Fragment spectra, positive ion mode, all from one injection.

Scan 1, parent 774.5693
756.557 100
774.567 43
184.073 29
Likely the lipid PC 34:2;O (C42H80NO9P, [M+H]+). Confidence 0.75. Observed at 267 s.
Annotated peaks: m/z 184.073 C5H15NO4P+ | m/z 756.557 C42H79NO8P+ (loss of H2O) | m/z 774.567 C42H81NO9P+ precursor

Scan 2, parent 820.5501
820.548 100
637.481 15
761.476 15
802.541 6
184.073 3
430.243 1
Ion C44H80NNaO9P+, likely [M+Na]+ of C44H80NO9P; structure open. Class: Glycerophospholipids. Confidence 0.90. Observed at 244 s.
Annotated peaks: m/z 761.476 C41H71NaO9P+ (loss of C3H9N) | m/z 802.541 C44H78NNaO8P+ (loss of H2O) | m/z 820.548 C44H80NNaO9P+ precursor

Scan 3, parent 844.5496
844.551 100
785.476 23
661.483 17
A weak lead: PC 38:6;O, C46H80NO9P, [M+Na]+. Confidence 0.68. Observed at 270 s.
Annotated peaks: m/z 785.476 C43H71NaO9P+ (loss of C3H9N) | m/z 844.551 C46H80NNaO9P+ precursor

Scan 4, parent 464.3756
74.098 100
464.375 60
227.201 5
Ion formula probably C28H50NO4+. This scan alone may not settle the call. Confidence 0.81. Observed at 241 s.
Annotated peaks: m/z 74.098 C4H12N+ | m/z 227.201 C14H27O2+ | m/z 464.375 C28H50NO4+ precursor

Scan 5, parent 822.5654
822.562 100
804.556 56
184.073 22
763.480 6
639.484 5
Likely the lipid PC 38:6;O (C46H80NO9P, [M+H]+). Confidence 0.82. Observed at 242 s.
Annotated peaks: m/z 184.073 C5H15NO4P+ | m/z 804.556 C46H79NO8P+ (loss of H2O) | m/z 822.562 C46H81NO9P+ precursor

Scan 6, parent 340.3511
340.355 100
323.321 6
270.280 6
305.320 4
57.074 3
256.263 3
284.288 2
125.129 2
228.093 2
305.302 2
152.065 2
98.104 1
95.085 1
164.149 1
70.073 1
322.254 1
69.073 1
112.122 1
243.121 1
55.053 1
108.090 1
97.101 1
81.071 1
Mass differences fit C4H8 to 284.288. Small ions: 97.101 C7H13+, 95.085 C7H11+, 81.071 C6H9+. No formula scored well. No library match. Observed at 273 s.

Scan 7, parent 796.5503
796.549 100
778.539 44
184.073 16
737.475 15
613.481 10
Ion formula probably C44H79NO9P+. Confidence 0.58. Observed at 247 s.
Annotated peaks: m/z 184.073 C5H15NO4P+ | m/z 737.475 C41H70O9P+ (loss of C3H9N) | m/z 778.539 C44H77NO8P+ (loss of H2O) | m/z 796.549 C44H79NO9P+ precursor

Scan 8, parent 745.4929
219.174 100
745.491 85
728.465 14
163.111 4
Tentatively CC(C)(C)c1cc(Cn2c(=O)n(Cc3cc(C(C)(C)C)c(O)c(C(C)(C)C)c3)c(=O)n(Cc3cc(C(C)(C)C)c(O)c(C(C)(C)C)c3)c2=O)ccc1O (C44H61N3O6, [M+NH4]+). Class: Benzene and substituted derivatives. Confidence 0.67. Observed at 257 s.
Structure candidates for C44H61N3O6 [M+NH4]+, most likely first: CC(C)(C)c1cc(Cn2c(=O)n(Cc3cc(C(C)(C)C)c(O)c(C(C)(C)C)c3)c(=O)n(Cc3cc(C(C)(C)C)c(O)c(C(C)(C)C)c3)c2=O)ccc1O (67%) | other (33%)
Annotated peaks: m/z 219.174 C15H23O+ | m/z 728.465 C44H62N3O6+ (loss of NH3) | m/z 745.491 C44H65N4O6+ precursor

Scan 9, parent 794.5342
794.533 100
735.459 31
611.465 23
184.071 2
Likely the lipid PC 34:3;O (C42H78NO9P, [M+Na]+). Confidence 0.82. Observed at 275 s.
Annotated peaks: m/z 735.459 C39H69NaO9P+ (loss of C3H9N) | m/z 794.533 C42H78NNaO9P+ precursor

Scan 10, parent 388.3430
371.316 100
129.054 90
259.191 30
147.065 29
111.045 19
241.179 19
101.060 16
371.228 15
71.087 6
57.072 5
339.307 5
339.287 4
Likely Di(2-ethylhexyl) adipate, CCCCC(CC)COC(=O)CCCCC(=O)OCC(CC)CCCC (C22H42O4, [M+NH4]+). Class: Fatty Acyls. Confidence 0.84. Observed at 256 s.
Structure candidates for C22H42O4 [M+NH4]+, most likely first: Di(2-ethylhexyl) adipate, CCCCC(CC)COC(=O)CCCCC(=O)OCC(CC)CCCC (84%) | Dioctyl adipate, CCCCCCCCOC(=O)CCCCC(=O)OCCCCCCCC (7%) | other (9%)
Annotated peaks: m/z 101.060 C5H9O2+ | m/z 111.045 C6H7O2+ | m/z 129.054 C6H9O3+ | m/z 147.065 C6H11O4+ | m/z 259.191 C14H27O4+ (piece *OC(=O)CCCCC(=O)OCC(CC)CCCC) | m/z 371.316 C22H43O4+ (loss of NH3)

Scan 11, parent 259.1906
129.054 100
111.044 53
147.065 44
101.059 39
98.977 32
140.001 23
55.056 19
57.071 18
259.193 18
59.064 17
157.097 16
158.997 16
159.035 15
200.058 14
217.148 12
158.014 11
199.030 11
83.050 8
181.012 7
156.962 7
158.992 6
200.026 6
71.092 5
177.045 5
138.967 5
[M+H]+ of C14H26O4; probably dibutyladipate, CCCCOC(=O)CCCCC(=O)OCCCC or a near isomer. Class: Fatty Acyls. Confidence 0.89. Observed at 253 s.
Structure candidates for C14H26O4 [M+H]+, most likely first: dibutyladipate, CCCCOC(=O)CCCCC(=O)OCCCC (38%) | 6-octoxy-6-oxohexanoic acid, CCCCCCCCOC(=O)CCCCC(=O)O (17%) | 1-O-butyl 6-O-(2-methylpropyl) hexanedioate, CCCCOC(=O)CCCCC(=O)OCC(C)C (16%) | Diisobutyl adipate, CC(C)COC(=O)CCCCC(=O)OCC(C)C (11%) | other (18%)
Annotated peaks: m/z 57.071 C4H9+ | m/z 83.050 C5H7O+ (loss of C9H20O3) | m/z 101.059 C5H9O2+ (loss of C9H18O2) | m/z 111.044 C6H7O2+ (loss of C8H20O2) | m/z 129.054 C6H9O3+ (loss of C8H18O) | m/z 147.065 C6H11O4+ (loss of C8H16) | m/z 259.193 C14H27O4+ precursor

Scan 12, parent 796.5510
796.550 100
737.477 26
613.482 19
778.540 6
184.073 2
Ion formula probably C44H79NO9P+. This scan alone may not settle the call. Confidence 0.68. Observed at 269 s.
Annotated peaks: m/z 184.073 C5H15NO4P+ | m/z 737.477 C41H70O9P+ (loss of C3H9N) | m/z 778.540 C44H77NO8P+ (loss of H2O) | m/z 796.550 C44H79NO9P+ precursor

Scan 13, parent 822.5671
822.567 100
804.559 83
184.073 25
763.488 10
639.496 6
Likely the lipid PC 38:6;O (C46H80NO9P, [M+H]+). Confidence 0.83. Observed at 270 s.
Annotated peaks: m/z 184.073 C5H15NO4P+ | m/z 763.488 C43H72O9P+ (loss of C3H9N) | m/z 804.559 C46H79NO8P+ (loss of H2O) | m/z 822.567 C46H81NO9P+ precursor

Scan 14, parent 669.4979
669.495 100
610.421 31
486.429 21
A weak lead: SM 30:1;O2, C35H71N2O6P, [M+Na]+. Confidence 0.54. Observed at 266 s.
Annotated peaks: m/z 610.421 C32H62NNaO6P+ (loss of C3H9N) | m/z 669.495 C35H71N2NaO6P+ precursor

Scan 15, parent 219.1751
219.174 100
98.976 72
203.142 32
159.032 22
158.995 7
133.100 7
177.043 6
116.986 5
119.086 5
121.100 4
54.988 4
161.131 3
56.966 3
Ion formula probably C15H23O+. The call may need more than this one scan. Observed at 258 s.

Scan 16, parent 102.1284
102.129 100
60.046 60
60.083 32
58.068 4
Ion formula probably C6H16N+. May be an in-source fragment. Observed at 268 s.

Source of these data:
Run type: pooled QC
Project: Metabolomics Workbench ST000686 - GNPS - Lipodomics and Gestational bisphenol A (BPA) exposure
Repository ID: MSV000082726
